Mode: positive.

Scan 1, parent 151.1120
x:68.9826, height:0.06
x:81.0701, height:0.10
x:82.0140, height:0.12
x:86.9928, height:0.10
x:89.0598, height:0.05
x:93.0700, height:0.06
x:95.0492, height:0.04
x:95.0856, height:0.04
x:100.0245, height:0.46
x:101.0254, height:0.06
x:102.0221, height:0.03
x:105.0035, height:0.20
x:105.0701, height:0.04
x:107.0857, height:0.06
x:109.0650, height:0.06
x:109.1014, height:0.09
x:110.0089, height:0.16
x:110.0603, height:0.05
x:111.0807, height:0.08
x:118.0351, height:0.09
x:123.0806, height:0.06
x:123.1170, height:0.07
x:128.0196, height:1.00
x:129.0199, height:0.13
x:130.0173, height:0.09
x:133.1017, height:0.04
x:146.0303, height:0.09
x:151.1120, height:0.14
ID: The ion is C10H15O+. Much of the strong signal is not assigned to this ion. Elutes at 2.7 min.

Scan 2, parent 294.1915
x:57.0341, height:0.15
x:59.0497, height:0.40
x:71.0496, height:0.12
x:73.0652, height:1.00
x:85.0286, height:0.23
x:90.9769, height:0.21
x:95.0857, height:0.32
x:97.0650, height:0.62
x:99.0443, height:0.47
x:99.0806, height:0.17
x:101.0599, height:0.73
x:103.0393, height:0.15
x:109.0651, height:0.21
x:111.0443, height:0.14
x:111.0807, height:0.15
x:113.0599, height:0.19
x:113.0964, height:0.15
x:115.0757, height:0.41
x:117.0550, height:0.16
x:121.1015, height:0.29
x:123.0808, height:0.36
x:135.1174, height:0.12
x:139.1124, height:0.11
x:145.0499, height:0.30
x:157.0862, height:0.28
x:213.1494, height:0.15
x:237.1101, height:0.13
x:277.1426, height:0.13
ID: Ion C13H28NO6+, likely [M+NH4]+ of C13H24O6; structure open. Elutes at 2.7 min.
Peak assignments: 57.0341: C3H5O+; 59.0497: C3H7O+; 71.0496: C4H7O+; 73.0652: C4H9O+; 85.0286: C4H5O2+; 95.0857: C7H11+; 97.0650: C6H9O+; 99.0443: C5H7O2+; 99.0806: C6H11O+; 101.0599: C5H9O2+; 103.0393: C4H7O3+; 109.0651: C7H9O+; 111.0443: C6H7O2+; 111.0807: C7H11O+; 113.0599: C6H9O2+; 113.0964: C7H13O+; 115.0757: C6H11O2+; 117.0550: C5H9O3+; 135.1174: C10H15+; 139.1124: C9H15O+; 145.0499: C6H9O4+; 157.0862: C8H13O3+; 213.1494: C12H21O3+ (CH7NO3 lost)

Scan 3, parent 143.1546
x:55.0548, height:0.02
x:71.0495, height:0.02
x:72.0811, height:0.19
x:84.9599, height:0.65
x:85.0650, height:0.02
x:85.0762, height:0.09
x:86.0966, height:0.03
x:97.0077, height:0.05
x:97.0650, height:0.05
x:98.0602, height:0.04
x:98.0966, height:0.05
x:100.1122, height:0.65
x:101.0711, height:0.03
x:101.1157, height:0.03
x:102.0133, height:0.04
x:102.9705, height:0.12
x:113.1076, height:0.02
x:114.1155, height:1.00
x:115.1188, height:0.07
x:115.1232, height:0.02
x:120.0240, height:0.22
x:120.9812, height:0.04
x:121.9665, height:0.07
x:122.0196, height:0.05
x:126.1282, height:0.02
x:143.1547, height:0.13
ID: Ion C8H19N2+, likely [M+H]+ of C8H18N2; structure open. Elutes at 2.7 min.
Peak assignments: 72.0811: C4H10N+ (C4H9N lost); 85.0762: C4H9N2+ (C4H10 lost); 98.0966: C6H12N+ (C2H7N lost); 100.1122: C6H14N+ (C2H5N lost); 143.1547: precursor

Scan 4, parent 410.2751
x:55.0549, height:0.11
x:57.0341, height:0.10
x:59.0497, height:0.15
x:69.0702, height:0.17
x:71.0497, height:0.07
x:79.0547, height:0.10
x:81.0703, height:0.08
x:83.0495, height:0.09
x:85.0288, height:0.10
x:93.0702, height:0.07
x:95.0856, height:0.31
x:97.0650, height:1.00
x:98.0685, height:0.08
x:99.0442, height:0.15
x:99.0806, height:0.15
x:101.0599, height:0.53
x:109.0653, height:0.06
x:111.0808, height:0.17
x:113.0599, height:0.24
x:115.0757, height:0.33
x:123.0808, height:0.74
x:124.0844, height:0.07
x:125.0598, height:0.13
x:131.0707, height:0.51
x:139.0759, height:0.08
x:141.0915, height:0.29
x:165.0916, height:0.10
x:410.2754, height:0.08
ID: Ion C19H40NO8+, likely [M+NH4]+ of C19H36O8; structure open. Elutes at 2.7 min.
Peak assignments: 55.0549: C4H7+; 57.0341: C3H5O+; 59.0497: C3H7O+; 69.0702: C5H9+; 71.0497: C4H7O+; 79.0547: C6H7+; 81.0703: C6H9+; 83.0495: C5H7O+; 85.0288: C4H5O2+; 93.0702: C7H9+; 95.0856: C7H11+; 97.0650: C6H9O+; 99.0442: C5H7O2+; 99.0806: C6H11O+; 101.0599: C5H9O2+; 109.0653: C7H9O+; 111.0808: C7H11O+; 113.0599: C6H9O2+; 115.0757: C6H11O2+; 125.0598: C7H9O2+; 131.0707: C6H11O3+; 139.0759: C8H11O2+; 141.0915: C8H13O2+; 165.0916: C10H13O2+; 410.2754: precursor

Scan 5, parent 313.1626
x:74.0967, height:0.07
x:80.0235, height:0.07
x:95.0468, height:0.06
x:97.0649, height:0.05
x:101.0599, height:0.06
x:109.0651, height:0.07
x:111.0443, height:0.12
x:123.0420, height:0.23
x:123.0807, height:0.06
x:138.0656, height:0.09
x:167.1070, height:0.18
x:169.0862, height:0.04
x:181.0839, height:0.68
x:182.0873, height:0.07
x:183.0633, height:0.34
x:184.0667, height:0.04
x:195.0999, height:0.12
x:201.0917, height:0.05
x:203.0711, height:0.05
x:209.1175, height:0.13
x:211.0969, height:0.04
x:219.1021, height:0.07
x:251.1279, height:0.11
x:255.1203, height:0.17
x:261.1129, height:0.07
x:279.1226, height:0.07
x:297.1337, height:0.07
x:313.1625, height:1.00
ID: Tentative composition C14H26NaO6+. Elutes at 2.8 min.
Peak assignments: 95.0468: C4H8NaO+; 97.0649: C6H9O+; 101.0599: C5H9O2+; 109.0651: C7H9O+; 111.0443: C6H7O2+; 123.0420: C5H8NaO2+; 167.1070: C10H15O2+; 169.0862: C9H13O3+; 181.0839: C8H14NaO3+; 183.0633: C7H12NaO4+; 195.0999: C9H16NaO3+; 209.1175: C12H17O3+; 211.0969: C11H15O4+; 255.1203: C11H20NaO5+ (C3H6O lost); 313.1625: precursor

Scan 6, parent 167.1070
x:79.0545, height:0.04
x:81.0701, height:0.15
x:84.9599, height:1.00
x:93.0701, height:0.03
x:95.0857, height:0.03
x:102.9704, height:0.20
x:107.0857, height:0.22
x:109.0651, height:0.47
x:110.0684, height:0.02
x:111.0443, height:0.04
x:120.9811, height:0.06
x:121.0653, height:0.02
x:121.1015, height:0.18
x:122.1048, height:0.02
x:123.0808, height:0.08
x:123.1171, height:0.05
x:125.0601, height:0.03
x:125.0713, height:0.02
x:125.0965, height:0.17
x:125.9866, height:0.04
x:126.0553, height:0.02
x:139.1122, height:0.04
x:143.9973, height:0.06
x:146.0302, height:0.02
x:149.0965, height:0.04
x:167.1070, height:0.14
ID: Ion C10H15O2+, likely [M+H]+ of C10H14O2; structure open. Elutes at 2.8 min.

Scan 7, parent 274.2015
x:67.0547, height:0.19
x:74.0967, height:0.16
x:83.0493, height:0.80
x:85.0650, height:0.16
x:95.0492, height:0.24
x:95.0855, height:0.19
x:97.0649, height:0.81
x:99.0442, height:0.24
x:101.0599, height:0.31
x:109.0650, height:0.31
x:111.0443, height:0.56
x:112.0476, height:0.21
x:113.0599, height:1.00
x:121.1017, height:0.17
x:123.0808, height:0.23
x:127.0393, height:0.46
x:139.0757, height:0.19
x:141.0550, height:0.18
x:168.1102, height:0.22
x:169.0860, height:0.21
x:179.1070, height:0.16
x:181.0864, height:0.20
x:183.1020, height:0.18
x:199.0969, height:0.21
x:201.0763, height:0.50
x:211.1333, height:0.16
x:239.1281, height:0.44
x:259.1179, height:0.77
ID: Tentative composition C14H28NO4+. Elutes at 2.8 min.
Peak assignments: 67.0547: C5H7+; 83.0493: C5H7O+; 85.0650: C5H9O+; 95.0492: C6H7O+; 95.0855: C7H11+; 97.0649: C6H9O+; 99.0442: C5H7O2+; 101.0599: C5H9O2+; 109.0650: C7H9O+; 111.0443: C6H7O2+; 113.0599: C6H9O2+; 127.0393: C6H7O3+; 139.0757: C8H11O2+; 141.0550: C7H9O3+; 179.1070: C11H15O2+ (C3H13NO2 lost); 211.1333: C12H19O3+ (C2H9NO lost)

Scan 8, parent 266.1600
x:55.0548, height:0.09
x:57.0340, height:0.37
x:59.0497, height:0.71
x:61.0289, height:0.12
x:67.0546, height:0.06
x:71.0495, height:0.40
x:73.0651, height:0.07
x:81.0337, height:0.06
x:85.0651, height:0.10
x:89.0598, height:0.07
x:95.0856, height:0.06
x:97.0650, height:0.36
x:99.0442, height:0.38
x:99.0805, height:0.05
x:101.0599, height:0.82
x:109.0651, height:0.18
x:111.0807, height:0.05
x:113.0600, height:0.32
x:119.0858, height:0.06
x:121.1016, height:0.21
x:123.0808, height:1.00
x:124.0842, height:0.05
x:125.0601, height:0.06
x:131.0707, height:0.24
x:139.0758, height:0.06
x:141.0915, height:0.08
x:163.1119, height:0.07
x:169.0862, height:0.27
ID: Ion C11H24NO6+, likely [M+NH4]+ of C11H20O6; structure open. Elutes at 2.8 min.
Peak assignments: 55.0548: C4H7+; 57.0340: C3H5O+; 59.0497: C3H7O+; 61.0289: C2H5O2+; 67.0546: C5H7+; 71.0495: C4H7O+; 73.0651: C4H9O+; 81.0337: C5H5O+; 85.0651: C5H9O+; 89.0598: C4H9O2+; 95.0856: C7H11+; 97.0650: C6H9O+; 99.0442: C5H7O2+; 99.0805: C6H11O+; 101.0599: C5H9O2+; 109.0651: C7H9O+; 111.0807: C7H11O+; 113.0600: C6H9O2+; 119.0858: C9H11+; 125.0601: C7H9O2+; 131.0707: C6H11O3+; 139.0758: C8H11O2+; 141.0915: C8H13O2+; 169.0862: C9H13O3+ (C2H11NO3 lost)

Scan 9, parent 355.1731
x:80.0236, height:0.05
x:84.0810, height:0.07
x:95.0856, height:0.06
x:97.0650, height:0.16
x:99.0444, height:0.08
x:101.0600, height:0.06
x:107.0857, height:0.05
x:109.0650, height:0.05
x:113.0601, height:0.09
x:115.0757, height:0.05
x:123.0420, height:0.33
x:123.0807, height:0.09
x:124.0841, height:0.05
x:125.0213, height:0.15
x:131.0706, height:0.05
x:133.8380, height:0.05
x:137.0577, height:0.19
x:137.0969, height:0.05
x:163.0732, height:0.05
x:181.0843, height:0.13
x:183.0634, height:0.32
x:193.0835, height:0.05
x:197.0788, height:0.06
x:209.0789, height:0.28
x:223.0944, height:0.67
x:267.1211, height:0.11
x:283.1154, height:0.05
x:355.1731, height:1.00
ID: Small ions: 137.0969 C9H13O+, 113.0601 C6H9O2+, 107.0857 C8H11+, 99.0444 C5H7O2+, 95.0856 C7H11+, 84.0810 C5H10N+, 80.0236 C3H2N3+. Ranked ion formulas (unconfirmed): C14H23N6O5+ (100% of fragment height). Elutes at 2.8 min.

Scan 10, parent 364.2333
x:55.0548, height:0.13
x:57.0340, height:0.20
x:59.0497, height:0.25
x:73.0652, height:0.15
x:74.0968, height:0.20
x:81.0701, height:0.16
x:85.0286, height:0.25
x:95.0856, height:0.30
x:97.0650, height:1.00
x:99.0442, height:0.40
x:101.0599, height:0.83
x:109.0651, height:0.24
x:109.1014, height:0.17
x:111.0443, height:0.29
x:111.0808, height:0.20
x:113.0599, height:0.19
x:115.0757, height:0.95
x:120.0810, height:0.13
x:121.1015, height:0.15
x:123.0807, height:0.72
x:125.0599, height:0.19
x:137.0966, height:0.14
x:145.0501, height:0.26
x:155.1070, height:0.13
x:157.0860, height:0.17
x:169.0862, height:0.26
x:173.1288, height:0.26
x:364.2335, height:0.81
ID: Tentative composition C17H34NO7+. Elutes at 2.8 min.
Peak assignments: 55.0548: C4H7+; 57.0340: C3H5O+; 59.0497: C3H7O+; 73.0652: C4H9O+; 81.0701: C6H9+; 85.0286: C4H5O2+; 95.0856: C7H11+; 97.0650: C6H9O+; 99.0442: C5H7O2+; 101.0599: C5H9O2+; 109.0651: C7H9O+; 109.1014: C8H13+; 111.0443: C6H7O2+; 111.0808: C7H11O+; 113.0599: C6H9O2+; 115.0757: C6H11O2+; 125.0599: C7H9O2+; 137.0966: C9H13O+; 145.0501: C6H9O4+; 155.1070: C9H15O2+; 157.0860: C8H13O3+; 169.0862: C9H13O3+; 364.2335: precursor

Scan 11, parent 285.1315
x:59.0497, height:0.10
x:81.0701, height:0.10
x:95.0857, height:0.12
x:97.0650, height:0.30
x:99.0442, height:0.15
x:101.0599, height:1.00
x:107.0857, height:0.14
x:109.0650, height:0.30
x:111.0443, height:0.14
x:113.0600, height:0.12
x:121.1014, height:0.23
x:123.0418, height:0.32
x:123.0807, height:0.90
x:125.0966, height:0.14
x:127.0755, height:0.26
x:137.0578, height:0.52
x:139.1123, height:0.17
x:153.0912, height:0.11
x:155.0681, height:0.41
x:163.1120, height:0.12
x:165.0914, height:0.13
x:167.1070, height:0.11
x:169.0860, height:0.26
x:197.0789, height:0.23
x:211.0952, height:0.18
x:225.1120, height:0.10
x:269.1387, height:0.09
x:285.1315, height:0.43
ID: Tentative composition C12H22NaO6+. This scan alone may not settle the call. Elutes at 2.8 min.
Peak assignments: 59.0497: C3H7O+; 81.0701: C6H9+; 95.0857: C7H11+; 97.0650: C6H9O+; 99.0442: C5H7O2+; 101.0599: C5H9O2+; 107.0857: C8H11+; 109.0650: C7H9O+; 111.0443: C6H7O2+; 113.0600: C6H9O2+; 123.0418: C5H8NaO2+; 125.0966: C8H13O+; 127.0755: C7H11O2+; 137.0578: C6H10NaO2+; 139.1123: C9H15O+; 153.0912: C9H13O2+; 155.0681: C6H12NaO3+; 163.1120: C11H15O+; 165.0914: C10H13O2+; 167.1070: C10H15O2+; 169.0860: C9H13O3+; 197.0789: C8H14NaO4+ (C4H8O2 lost); 211.0952: C9H16NaO4+ (C3H6O2 lost); 225.1120: C12H17O4+ (H5NaO2 lost); 285.1315: precursor

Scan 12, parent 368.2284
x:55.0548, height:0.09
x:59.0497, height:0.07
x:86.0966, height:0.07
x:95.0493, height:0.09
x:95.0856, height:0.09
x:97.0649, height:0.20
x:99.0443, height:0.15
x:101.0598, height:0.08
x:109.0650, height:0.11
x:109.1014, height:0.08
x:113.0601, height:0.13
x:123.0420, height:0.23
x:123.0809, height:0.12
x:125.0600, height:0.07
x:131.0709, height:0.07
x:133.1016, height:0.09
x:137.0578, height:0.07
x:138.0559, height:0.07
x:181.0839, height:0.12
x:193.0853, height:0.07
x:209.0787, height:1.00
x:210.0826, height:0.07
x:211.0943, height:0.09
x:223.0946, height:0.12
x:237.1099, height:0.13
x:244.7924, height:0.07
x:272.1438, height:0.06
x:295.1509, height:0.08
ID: Ion C16H34NO8+, likely [M+NH4]+ of C16H30O8; structure open. Much of the strong signal is not assigned to this ion. Elutes at 2.8 min.

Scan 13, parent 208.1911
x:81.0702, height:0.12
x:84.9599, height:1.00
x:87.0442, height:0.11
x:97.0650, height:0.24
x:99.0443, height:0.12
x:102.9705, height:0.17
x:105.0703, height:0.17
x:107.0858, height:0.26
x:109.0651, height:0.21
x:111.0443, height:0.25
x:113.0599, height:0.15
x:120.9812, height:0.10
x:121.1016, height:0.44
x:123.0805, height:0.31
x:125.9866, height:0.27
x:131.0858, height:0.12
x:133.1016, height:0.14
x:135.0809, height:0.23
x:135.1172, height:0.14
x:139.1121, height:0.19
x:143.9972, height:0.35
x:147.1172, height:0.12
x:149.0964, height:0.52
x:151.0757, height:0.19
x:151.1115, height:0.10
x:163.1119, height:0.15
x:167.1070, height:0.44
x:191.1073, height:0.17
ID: Tentative composition C10H26NO3+. This scan alone may not settle the call. Much of the strong signal is not assigned to this ion. Elutes at 2.8 min.

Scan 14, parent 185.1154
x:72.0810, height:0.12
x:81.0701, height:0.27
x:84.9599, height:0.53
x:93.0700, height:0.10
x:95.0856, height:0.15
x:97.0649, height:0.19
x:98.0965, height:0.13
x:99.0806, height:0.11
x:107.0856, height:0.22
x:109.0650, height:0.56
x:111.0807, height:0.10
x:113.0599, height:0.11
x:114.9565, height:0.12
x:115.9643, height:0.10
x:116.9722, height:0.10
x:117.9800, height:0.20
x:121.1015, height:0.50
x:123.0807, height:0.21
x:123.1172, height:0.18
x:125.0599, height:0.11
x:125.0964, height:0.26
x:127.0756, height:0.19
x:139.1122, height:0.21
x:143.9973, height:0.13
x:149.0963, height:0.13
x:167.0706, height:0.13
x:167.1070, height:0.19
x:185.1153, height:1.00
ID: Small ions: 107.0856 C8H11+, 95.0856 C7H11+. Elutes at 2.8 min.

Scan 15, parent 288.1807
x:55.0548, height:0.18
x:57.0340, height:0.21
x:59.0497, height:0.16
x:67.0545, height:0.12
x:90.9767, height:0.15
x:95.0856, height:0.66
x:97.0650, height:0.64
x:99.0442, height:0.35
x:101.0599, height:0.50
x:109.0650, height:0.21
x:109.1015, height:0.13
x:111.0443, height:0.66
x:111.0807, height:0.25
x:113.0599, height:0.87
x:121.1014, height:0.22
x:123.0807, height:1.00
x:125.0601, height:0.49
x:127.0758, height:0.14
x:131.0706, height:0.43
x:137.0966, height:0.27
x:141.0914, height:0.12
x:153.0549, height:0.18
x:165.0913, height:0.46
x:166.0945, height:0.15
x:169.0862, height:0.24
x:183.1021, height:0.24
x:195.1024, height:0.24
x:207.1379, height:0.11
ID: Ion C14H26NO5+, likely [M+NH4]+ of C14H22O5; structure open. Elutes at 2.9 min.
Peak assignments: 55.0548: C4H7+; 57.0340: C3H5O+; 59.0497: C3H7O+; 67.0545: C5H7+; 95.0856: C7H11+; 97.0650: C6H9O+; 99.0442: C5H7O2+; 101.0599: C5H9O2+; 109.0650: C7H9O+; 109.1015: C8H13+; 111.0443: C6H7O2+; 111.0807: C7H11O+; 113.0599: C6H9O2+; 125.0601: C7H9O2+; 127.0758: C7H11O2+; 131.0706: C6H11O3+; 137.0966: C9H13O+; 141.0914: C8H13O2+; 153.0549: C8H9O3+; 169.0862: C9H13O3+; 183.1021: C10H15O3+; 195.1024: C11H15O3+ (C3H11NO2 lost); 207.1379: C13H19O2+ (CH7NO3 lost)

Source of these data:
Source: Mus musculus
Mass spectrometer: Q Exactive
Material: feces
Treatment: mono-colonized with Collinsella aerofaciens
Study: Mono-Colonized GF Reporter Mice
